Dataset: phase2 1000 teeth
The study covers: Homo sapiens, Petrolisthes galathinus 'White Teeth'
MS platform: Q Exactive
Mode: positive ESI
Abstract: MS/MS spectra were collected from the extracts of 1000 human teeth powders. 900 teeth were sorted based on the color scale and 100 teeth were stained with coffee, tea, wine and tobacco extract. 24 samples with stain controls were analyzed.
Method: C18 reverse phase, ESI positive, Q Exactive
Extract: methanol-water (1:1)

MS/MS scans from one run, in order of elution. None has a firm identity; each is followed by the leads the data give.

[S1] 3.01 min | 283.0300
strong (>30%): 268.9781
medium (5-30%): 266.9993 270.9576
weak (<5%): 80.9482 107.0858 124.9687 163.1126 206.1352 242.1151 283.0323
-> Likely inorganic or metal-containing ion.

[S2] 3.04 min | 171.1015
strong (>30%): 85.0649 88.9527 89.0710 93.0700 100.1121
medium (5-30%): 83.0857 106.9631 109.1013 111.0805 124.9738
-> Ion C9H15O3+, likely [M+H]+ of C9H14O3; structure open.

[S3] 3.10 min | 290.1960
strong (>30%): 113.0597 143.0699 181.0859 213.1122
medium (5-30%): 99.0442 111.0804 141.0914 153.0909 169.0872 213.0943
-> Ion C14H28NO5+, likely [M+NH4]+ of C14H24O5; structure open.
Fragment ions: 99.0442 C5H7O2+ | 111.0804 C7H11O+ | 113.0597 C6H9O2+ | 141.0914 C8H13O2+ | 143.0699 C7H11O3+ | 153.0909 C9H13O2+ | 213.1122 C11H17O4+
